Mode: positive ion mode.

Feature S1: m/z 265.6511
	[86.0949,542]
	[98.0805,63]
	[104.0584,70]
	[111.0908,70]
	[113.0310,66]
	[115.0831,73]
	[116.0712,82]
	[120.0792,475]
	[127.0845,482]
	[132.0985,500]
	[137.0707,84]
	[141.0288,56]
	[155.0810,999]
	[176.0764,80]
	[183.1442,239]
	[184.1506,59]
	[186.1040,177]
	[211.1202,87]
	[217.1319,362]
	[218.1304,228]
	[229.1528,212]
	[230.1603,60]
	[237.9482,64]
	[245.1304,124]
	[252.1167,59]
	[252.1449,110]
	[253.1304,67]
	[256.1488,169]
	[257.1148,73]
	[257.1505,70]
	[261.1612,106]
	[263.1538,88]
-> Not annotated. Retention time: 3.1 min.

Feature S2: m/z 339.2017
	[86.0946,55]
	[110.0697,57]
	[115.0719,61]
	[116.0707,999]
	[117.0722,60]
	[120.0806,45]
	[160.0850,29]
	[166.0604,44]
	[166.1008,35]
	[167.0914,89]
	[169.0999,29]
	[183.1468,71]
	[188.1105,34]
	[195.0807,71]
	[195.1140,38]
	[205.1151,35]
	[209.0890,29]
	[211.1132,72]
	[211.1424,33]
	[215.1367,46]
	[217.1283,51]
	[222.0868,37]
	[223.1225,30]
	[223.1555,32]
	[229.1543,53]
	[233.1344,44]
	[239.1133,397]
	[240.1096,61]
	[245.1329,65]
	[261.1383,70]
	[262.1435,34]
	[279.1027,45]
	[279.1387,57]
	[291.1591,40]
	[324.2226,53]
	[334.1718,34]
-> Ion formula probably C16H27N4O4+. Confidence 0.77. Retention time: 2.8 min.
Peaks: 86.0946 C5H12N+; 110.0697 C5H8N3+; 116.0707 C5H10NO2+; 120.0806 C8H10N+; 166.0604 C7H8N3O2+; 167.0914 C7H11N4O+; 183.1468 C10H19N2O+; 195.0807 C14H11O+; 215.1367 C10H19N2O3+; 217.1283 C8H17N4O3+; 229.1543 C11H21N2O3+; 239.1133 C10H15N4O3+

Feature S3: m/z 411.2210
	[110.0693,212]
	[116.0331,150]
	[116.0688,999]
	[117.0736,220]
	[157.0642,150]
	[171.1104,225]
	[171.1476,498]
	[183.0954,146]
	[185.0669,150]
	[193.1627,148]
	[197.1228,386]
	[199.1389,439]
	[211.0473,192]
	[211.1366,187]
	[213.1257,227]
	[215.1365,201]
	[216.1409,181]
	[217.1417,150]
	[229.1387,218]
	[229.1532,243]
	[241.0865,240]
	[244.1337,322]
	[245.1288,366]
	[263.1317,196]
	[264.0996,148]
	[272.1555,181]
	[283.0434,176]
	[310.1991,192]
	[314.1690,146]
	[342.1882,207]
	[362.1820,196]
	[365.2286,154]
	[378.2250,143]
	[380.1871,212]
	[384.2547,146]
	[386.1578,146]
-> By mass alone: 116.0688 C5H10NO2+, 116.0331 C4H6NO3+. Retention time: 3.3 min.

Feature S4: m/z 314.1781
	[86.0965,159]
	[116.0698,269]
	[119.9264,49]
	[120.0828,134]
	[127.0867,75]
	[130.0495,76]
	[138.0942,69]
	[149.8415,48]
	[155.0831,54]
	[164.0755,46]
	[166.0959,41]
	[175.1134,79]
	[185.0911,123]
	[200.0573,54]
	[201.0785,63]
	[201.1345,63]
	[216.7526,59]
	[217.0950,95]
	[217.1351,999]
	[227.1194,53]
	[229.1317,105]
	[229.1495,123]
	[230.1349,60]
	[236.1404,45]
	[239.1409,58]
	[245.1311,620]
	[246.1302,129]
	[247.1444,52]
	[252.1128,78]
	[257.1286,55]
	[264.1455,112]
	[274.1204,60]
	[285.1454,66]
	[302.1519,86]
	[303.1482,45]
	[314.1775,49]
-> By mass alone: 116.0698 C5H10NO2+, 86.0965 C5H12N+. Possible markers: 86.0965 (leucine or isoleucine immonium). Retention time: 3.1 min.

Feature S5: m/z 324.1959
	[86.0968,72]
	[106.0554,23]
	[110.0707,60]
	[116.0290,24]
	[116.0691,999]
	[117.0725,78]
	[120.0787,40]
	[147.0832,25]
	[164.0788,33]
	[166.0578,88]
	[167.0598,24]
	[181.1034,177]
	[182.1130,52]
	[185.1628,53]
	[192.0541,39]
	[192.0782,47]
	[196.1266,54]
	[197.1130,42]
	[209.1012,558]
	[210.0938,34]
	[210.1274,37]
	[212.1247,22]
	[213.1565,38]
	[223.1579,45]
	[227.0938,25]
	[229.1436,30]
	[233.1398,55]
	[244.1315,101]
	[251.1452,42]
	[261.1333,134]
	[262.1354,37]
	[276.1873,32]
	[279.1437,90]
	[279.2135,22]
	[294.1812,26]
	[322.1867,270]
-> By mass alone: 116.0691 C5H10NO2+, 86.0968 C5H12N+. Ranked ion formulas (unconfirmed): C18H30NO2S+ (score 0.10, explains 81%). Retention time: 2.8 min.

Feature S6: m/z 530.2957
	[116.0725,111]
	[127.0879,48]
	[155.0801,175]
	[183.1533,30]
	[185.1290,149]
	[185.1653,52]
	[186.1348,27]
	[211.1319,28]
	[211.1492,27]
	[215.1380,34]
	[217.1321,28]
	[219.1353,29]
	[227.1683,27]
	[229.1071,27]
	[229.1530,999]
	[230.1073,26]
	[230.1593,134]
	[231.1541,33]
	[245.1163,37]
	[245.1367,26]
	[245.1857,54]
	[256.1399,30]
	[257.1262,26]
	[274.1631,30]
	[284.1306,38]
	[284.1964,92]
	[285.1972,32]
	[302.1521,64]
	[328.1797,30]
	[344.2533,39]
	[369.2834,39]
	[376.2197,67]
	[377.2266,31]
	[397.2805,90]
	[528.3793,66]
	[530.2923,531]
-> Likely formula C27H39N5O6 ([M+H]+, ion C27H40N5O6+). A better scan would help confirm this. Confidence 0.93. Retention time: 3.4 min.
Ranked candidates for C27H39N5O6 [M+H]+: CCC(C)C(NC(=O)C1CCCN1C(=O)C(Cc1ccccc1)NC(=O)C1CCCN1C(=O)CN)C(=O)O, p=0.40; CC(C)CC(NC(=O)C1CCCN1C(=O)C(Cc1ccccc1)NC(=O)C1CCCN1C(=O)CN)C(=O)O, p=0.13; other, p=0.47
Peaks: 127.0879 C6H11N2O+; 155.0801 C7H11N2O2+; 185.1290 C9H17N2O2+; 185.1653 C10H21N2O+; 229.1530 C11H21N2O3+; 245.1857 C12H25N2O3+; 284.1964 C14H26N3O3+; 302.1521 C16H20N3O3+; 530.2923 C27H40N5O6+ precursor

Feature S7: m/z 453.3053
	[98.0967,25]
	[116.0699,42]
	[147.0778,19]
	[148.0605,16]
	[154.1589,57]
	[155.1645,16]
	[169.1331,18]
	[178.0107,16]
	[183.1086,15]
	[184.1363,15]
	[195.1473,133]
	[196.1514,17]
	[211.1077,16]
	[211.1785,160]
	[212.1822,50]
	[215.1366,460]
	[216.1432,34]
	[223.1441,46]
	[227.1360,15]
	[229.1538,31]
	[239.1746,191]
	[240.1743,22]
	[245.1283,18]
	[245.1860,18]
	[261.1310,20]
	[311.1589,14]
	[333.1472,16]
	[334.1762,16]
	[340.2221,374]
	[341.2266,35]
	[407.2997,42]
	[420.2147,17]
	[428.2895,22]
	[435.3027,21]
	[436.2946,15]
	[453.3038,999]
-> Likely formula C23H40N4O5 ([M+H]+, ion C23H41N4O5+). Confidence 0.73. Retention time: 3.3 min.
Peaks: 98.0967 C6H12N+; 116.0699 C5H10NO2+; 147.0778 C5H11N2O3+; 154.1589 C10H20N+; 195.1473 C11H19N2O+; 211.1785 C12H23N2O+; 215.1366 C10H19N2O3+; 223.1441 C12H19N2O2+; 229.1538 C11H21N2O3+; 239.1746 C13H23N2O2+; 240.1743 C17H22N+; 340.2221 C17H30N3O4+; 407.2997 C22H39N4O3+ loss of CH2O2; 453.3038 C23H41N4O5+ precursor

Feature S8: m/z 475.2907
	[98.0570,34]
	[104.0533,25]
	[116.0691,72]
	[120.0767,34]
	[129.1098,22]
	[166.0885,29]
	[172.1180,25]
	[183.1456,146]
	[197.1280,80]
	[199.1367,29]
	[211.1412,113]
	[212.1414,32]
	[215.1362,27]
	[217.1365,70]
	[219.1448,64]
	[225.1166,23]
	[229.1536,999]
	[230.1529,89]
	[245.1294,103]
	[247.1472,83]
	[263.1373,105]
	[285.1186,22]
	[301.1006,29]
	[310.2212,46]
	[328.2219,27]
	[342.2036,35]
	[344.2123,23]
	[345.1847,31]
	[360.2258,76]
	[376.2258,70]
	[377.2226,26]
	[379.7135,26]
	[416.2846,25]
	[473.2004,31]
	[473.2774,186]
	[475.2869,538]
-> Ion formula probably C25H39N4O5+. Confidence 0.58. Retention time: 3.1 min.
Peaks: 197.1280 C10H17N2O2+; 211.1412 C6H19N4O4+; 219.1448 C8H19N4O3+; 229.1536 C11H21N2O3+; 230.1529 C15H20NO+; 247.1472 C19H19+; 360.2258 C20H30N3O3+; 475.2869 C25H39N4O5+ precursor

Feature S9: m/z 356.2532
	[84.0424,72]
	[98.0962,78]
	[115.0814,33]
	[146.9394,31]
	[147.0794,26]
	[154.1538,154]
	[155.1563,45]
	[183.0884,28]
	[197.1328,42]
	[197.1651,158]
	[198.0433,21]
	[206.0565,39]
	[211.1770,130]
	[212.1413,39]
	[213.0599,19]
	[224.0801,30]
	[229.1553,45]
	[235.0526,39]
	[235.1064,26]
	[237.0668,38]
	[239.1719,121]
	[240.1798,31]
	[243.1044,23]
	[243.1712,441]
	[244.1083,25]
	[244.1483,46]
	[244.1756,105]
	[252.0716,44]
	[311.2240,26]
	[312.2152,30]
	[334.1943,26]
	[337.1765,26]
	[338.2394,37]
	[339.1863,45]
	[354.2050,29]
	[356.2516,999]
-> Likely formula C18H33N3O4 ([M+H]+, ion C18H34N3O4+). Class: Carboxylic acids and derivatives. A better scan would help confirm this. Confidence 0.74. Retention time: 3.3 min.
Peaks: 84.0424 C4H6NO+; 98.0962 C6H12N+; 147.0794 C10H11O+; 197.1328 C15H17+; 197.1651 C11H21N2O+; 229.1553 C11H21N2O3+; 312.2152 C17H30NO4+ loss of CH4N2; 338.2394 C18H32N3O3+ loss of H2O; 356.2516 C18H34N3O4+ precursor

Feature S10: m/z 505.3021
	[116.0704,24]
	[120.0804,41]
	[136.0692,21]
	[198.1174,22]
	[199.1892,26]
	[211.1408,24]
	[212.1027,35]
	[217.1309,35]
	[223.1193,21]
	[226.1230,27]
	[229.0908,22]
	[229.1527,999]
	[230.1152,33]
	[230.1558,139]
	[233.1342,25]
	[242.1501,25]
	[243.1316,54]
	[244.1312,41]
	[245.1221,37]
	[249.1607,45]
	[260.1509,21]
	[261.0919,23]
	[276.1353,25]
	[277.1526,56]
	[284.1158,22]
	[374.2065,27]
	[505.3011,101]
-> [M+H]+ of C26H40N4O6; a weak lead is CCC(C)C(NC(=O)C1CCCN1C(=O)C(NC(=O)C(N)Cc1ccc(O)cc1)C(C)CC)C(=O)O or something close to it. A better scan would help confirm this. Confidence 0.52. Retention time: 3.0 min.
Ranked candidates for C26H40N4O6 [M+H]+: CCC(C)C(NC(=O)C1CCCN1C(=O)C(NC(=O)C(N)Cc1ccc(O)cc1)C(C)CC)C(=O)O, p=0.34; CCC(C)C(NC(=O)C1CCCN1C(=O)C(CC(C)C)NC(=O)C(N)Cc1ccc(O)cc1)C(=O)O (in silico), p=0.03; other, p=0.63
Peaks: 120.0804 C8H10N+; 229.1527 C11H21N2O3+; 505.3011 C26H41N4O6+ precursor

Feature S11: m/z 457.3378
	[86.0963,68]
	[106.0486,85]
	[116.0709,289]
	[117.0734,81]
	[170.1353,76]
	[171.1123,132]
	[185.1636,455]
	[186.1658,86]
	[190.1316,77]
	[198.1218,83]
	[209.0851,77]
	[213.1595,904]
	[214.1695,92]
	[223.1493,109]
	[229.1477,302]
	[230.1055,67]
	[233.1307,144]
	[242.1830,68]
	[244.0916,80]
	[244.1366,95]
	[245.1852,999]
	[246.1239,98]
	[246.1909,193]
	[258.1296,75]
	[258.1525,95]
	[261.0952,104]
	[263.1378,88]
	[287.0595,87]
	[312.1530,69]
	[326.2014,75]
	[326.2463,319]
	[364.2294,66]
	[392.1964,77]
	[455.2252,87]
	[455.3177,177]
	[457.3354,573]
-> Likely formula C23H44N4O5 ([M+H]+, ion C23H45N4O5+). A better scan would help confirm this. Confidence 0.88. Retention time: 3.2 min.
Peaks: 86.0963 C5H12N+; 116.0709 C5H10NO2+; 171.1123 C8H15N2O2+; 185.1636 C10H21N2O+; 198.1218 C9H16N3O2+; 213.1595 C11H21N2O2+; 223.1493 C17H19+; 244.0916 C9H14N3O5+; 245.1852 C12H25N2O3+; 246.1239 C13H16N3O2+; 457.3354 C23H45N4O5+ precursor

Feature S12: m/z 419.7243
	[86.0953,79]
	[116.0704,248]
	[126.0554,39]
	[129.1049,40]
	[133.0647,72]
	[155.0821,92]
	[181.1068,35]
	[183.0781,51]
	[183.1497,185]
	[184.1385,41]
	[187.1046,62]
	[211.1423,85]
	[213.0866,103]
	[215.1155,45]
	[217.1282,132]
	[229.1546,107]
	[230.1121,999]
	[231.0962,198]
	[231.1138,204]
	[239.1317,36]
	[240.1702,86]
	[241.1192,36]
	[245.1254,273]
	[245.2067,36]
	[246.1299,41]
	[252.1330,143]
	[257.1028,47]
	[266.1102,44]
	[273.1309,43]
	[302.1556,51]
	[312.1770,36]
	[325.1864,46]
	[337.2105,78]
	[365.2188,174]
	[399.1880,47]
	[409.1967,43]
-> By mass alone: 116.0704 C5H10NO2+, 86.0953 C5H12N+. Retention time: 3.0 min.

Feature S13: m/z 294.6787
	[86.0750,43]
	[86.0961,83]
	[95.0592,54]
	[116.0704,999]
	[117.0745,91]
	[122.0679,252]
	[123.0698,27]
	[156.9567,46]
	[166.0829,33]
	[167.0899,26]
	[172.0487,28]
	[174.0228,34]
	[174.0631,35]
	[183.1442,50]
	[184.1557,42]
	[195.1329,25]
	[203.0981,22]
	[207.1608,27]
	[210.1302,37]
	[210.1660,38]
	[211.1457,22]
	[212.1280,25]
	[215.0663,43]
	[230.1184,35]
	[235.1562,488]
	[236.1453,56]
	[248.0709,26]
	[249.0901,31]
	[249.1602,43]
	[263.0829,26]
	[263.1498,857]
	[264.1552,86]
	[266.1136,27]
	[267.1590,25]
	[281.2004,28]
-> By mass alone: 86.0961 C5H12N+. Retention time: 2.8 min.

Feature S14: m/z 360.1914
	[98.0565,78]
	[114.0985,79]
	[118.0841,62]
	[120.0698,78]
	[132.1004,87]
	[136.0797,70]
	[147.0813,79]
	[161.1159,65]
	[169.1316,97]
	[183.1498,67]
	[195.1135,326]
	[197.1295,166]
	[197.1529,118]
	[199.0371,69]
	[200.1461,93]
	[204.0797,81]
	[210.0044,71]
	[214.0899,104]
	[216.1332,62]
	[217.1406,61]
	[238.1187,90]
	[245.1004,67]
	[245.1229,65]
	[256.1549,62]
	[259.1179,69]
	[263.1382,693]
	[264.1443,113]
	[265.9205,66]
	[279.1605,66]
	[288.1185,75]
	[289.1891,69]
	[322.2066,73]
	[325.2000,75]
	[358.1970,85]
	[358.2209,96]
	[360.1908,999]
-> Ion formula probably C19H26N3O4+. Confidence 0.65. Retention time: 3.0 min.
Ranked candidates for C19H25N3O4 [M+H]+: Pro-Pro-Phe, O=C(O)C(Cc1ccccc1)NC(=O)C1CCCN1C(=O)C1CCCN1, p=0.38; Pro-Phe-Pro, O=C(NC(Cc1ccccc1)C(=O)N1CCCC1C(=O)O)C1CCCN1, p=0.13; other, p=0.49
Peaks: 132.1004 C6H14NO2+; 147.0813 C10H11O+; 161.1159 C8H17O3+; 169.1316 C9H17N2O+; 183.1498 C10H19N2O+; 195.1135 C10H15N2O2+; 197.1295 C10H17N2O2+; 197.1529 C12H21O2+; 216.1332 C9H18N3O3+; 238.1187 C11H16N3O3+; 256.1549 C13H22NO4+; 263.1382 C14H19N2O3+ loss of C5H7NO; 279.1605 C16H23O4+ loss of C3H3N3; 289.1891 C17H25N2O2+ loss of C2HNO2; 360.1908 C19H26N3O4+ precursor

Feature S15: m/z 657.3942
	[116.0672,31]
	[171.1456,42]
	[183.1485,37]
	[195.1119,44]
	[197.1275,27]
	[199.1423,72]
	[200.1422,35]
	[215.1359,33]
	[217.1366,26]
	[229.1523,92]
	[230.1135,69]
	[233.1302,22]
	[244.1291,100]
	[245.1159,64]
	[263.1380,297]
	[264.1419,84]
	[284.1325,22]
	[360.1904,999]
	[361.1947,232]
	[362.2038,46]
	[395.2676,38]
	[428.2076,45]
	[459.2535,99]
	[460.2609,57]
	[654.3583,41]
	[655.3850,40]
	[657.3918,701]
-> [M+H]+ of C34H52N6O7; a weak lead is CC(C)C(N)C(=O)NC(C(=O)NC(C(=O)N1CCCC1C(=O)N1CCCC1C(=O)NC(Cc1ccccc1)C(=O)O)C(C)C)C(C)C or something close to it. Confidence 0.69. Retention time: 3.3 min.
Ranked candidates for C34H52N6O7 [M+H]+: CC(C)C(N)C(=O)NC(C(=O)NC(C(=O)N1CCCC1C(=O)N1CCCC1C(=O)NC(Cc1ccccc1)C(=O)O)C(C)C)C(C)C, p=0.69; other, p=0.31
Peaks: 195.1119 C10H15N2O2+; 229.1523 C11H21N2O3+; 230.1135 C9H16N3O4+; 244.1291 C10H18N3O4+; 263.1380 C14H19N2O3+; 428.2076 C24H30NO6+

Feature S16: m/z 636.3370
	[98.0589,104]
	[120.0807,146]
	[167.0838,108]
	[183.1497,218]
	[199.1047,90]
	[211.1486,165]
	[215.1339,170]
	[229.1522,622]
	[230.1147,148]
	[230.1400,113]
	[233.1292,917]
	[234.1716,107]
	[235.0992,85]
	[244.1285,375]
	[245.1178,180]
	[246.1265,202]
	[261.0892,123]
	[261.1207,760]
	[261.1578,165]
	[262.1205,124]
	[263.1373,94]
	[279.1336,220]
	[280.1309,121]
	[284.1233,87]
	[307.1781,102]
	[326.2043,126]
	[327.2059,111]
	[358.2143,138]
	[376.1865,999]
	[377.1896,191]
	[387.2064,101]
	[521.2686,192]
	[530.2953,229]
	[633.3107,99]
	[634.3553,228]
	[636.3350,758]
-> Likely formula C34H45N5O7 ([M+H]+, ion C34H46N5O7+). A better scan would help confirm this. Confidence 0.92. Retention time: 3.1 min.
Ranked candidates for C34H45N5O7 [M+H]+: CC(C)CC(NC(=O)C(N)Cc1ccccc1)C(=O)N1CCCC1C(=O)NC(Cc1ccc(O)cc1)C(=O)N1CCCC1C(=O)O (in silico), p=0.05; CCC(C)C(NC(=O)C(N)Cc1ccccc1)C(=O)N1CCCC1C(=O)NC(Cc1ccc(O)cc1)C(=O)N1CCCC1C(=O)O (in silico), p=0.05; other, p=0.90
Peaks: 98.0589 C5H8NO+; 120.0807 C8H10N+; 167.0838 C13H11+; 183.1497 C10H19N2O+; 199.1047 C4H15N4O5+; 211.1486 C16H19+; 229.1522 C11H21N2O3+; 233.1292 C13H17N2O2+; 235.0992 C14H11N4+; 244.1285 C10H18N3O4+; 245.1178 C15H17O3+; 246.1265 C18H16N+; 279.1336 C14H19N2O4+; 284.1233 C12H18N3O5+; 521.2686 C30H37N2O6+; 636.3350 C34H46N5O7+ precursor

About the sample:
Sample origin: Staphylococcus epidermidis
MS platform: maXis
Study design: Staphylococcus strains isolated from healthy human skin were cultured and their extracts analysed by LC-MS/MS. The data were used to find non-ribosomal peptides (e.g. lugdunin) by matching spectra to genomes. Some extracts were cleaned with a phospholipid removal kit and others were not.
Sample metadata: material: bacterial culture supernatant extract; medium: Tryptic Soy Broth; extract: methanol; setting: healthy human skin isolate
Dataset: Staphylococcus healthy skin isolates
